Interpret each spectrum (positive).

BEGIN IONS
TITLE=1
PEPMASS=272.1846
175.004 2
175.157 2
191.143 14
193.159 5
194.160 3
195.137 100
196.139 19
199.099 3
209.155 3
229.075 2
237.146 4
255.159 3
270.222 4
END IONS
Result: Best ion formula, uncertain: C14H26NO4+. This scan alone may not settle the call. Eluted at 5.0 min.
Peaks:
191.143 C13H19O+
193.159 C13H21O+
195.137 C12H19O2+

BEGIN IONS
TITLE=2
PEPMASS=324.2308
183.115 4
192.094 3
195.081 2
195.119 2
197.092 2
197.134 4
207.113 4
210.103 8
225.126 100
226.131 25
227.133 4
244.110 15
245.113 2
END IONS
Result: Best ion formula, uncertain: C22H30NO+. This scan alone may not settle the call. Eluted at 5.1 min.

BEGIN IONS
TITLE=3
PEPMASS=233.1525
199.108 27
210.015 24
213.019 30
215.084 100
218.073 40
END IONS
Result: Best ion formula, uncertain: C15H21O2+. May be an in-source fragment. Eluted at 5.1 min.

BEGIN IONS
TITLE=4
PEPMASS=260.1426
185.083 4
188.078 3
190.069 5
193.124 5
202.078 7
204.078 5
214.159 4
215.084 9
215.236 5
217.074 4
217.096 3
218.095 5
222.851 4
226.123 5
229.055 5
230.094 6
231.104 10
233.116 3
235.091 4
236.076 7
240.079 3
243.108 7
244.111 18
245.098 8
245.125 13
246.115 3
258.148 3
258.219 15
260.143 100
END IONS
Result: The ion is C19H18N+. This scan alone may not settle the call. Eluted at 5.1 min.

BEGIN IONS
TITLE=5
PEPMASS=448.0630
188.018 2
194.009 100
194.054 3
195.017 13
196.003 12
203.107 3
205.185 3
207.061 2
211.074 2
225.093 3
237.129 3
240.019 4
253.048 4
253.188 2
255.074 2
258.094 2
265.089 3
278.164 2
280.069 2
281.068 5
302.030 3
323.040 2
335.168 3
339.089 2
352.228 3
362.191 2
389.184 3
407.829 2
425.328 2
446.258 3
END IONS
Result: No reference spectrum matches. Tentative formulas, best first: C19H18N3O6S2+ 0.46. Eluted at 5.2 min.

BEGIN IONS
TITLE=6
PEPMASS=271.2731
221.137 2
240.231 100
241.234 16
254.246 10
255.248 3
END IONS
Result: Best ion formula, uncertain: C16H35N2O+. This scan alone may not settle the call. Eluted at 5.3 min.

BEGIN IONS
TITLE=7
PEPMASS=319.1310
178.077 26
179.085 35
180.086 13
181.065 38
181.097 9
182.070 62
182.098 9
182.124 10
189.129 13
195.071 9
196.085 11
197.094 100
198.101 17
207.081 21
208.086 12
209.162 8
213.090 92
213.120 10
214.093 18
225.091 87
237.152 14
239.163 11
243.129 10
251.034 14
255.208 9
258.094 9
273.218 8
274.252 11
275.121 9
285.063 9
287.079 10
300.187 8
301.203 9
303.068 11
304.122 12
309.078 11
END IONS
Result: Best ion formula, uncertain: C21H19O3+. This scan alone may not settle the call. Much of the strong signal is not assigned to this ion. Eluted at 5.3 min.

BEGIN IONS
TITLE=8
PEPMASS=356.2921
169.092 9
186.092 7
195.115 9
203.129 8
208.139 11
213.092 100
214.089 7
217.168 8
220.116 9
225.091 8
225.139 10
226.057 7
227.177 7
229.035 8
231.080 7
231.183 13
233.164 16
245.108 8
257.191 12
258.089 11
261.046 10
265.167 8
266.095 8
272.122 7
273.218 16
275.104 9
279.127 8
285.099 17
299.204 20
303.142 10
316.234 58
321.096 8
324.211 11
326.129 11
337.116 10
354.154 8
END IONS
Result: Best ion formula, uncertain: C22H39NNaO+. This ion alone may not settle the call. Much of the strong signal is not assigned to this ion. Eluted at 5.3 min.

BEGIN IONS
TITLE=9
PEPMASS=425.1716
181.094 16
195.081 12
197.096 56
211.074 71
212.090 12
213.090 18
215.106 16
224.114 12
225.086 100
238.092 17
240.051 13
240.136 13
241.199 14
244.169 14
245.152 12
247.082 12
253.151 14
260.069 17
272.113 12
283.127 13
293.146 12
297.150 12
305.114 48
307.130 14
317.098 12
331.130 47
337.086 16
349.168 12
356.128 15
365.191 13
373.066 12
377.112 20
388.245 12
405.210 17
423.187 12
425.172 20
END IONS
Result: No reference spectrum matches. No formula scored well. Eluted at 5.6 min.

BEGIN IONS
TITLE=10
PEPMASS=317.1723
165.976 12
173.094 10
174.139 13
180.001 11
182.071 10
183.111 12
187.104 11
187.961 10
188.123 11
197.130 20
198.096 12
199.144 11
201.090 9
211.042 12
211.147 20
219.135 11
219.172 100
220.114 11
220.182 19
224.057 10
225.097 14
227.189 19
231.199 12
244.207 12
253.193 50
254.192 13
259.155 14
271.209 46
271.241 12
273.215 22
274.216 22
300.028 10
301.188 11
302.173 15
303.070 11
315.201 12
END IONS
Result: Best ion formula, uncertain: C17H26NaO4+. Much of the strong signal is not assigned to this ion. Eluted at 5.7 min.

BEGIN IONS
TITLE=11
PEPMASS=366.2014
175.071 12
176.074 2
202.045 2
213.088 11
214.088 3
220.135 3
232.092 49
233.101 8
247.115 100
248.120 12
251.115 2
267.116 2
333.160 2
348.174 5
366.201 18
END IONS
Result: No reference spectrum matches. Tentative formulas, best first: C18H28N3O5+ 0.15. Eluted at 5.7 min.

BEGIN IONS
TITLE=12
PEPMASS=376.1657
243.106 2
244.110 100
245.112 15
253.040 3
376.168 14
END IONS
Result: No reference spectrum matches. Tentative formulas, best first: C17H27N3NaO3S+ 0.12. Eluted at 5.7 min.

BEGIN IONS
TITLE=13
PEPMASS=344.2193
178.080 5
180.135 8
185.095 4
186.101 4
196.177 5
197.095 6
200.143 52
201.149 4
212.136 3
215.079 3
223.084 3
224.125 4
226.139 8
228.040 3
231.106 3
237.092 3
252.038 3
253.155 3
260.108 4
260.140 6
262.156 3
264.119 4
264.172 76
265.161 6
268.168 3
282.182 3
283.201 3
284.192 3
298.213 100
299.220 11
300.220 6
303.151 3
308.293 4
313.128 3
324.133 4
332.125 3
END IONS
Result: Best ion formula, uncertain: C19H31NNaO3+. Eluted at 5.7 min.
Peaks:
180.135 C9H19NNaO+
200.143 C14H18N+
298.213 C18H29NNaO+
299.220 C18H30NNaO+•

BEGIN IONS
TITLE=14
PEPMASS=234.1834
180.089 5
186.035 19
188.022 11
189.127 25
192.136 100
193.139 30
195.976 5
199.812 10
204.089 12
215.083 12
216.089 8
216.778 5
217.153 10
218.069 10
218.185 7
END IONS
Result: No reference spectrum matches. No formula scored well. Losses from the precursor: C3H6 to 192.136, C2H7N to 189.127. Eluted at 5.7 min.

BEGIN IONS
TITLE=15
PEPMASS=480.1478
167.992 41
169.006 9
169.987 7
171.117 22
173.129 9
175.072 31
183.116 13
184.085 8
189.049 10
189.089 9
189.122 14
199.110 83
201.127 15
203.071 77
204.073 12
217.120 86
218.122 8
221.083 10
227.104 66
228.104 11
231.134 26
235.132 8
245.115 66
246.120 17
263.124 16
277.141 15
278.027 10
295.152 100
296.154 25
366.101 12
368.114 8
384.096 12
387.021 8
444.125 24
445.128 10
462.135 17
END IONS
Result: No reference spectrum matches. No formula scored well. Losses from the precursor: 2 H2O to 444.125. Eluted at 5.7 min.

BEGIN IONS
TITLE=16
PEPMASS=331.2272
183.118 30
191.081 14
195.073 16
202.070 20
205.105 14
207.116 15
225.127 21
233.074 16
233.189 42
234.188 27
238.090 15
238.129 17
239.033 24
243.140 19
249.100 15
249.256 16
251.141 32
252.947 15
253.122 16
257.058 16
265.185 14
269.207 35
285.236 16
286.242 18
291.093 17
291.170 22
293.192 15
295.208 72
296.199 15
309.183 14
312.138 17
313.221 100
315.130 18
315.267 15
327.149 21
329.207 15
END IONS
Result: Best ion formula, uncertain: C21H31O3+. This scan alone may not settle the call. Much of the strong signal is not assigned to this ion. Eluted at 5.9 min.

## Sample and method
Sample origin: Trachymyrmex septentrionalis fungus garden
Instrument: maXis
Extract: dichloromethane/methanol
Method: C18 reversed phase, ESI, maXis Q-TOF
Material: fungus garden
Dataset: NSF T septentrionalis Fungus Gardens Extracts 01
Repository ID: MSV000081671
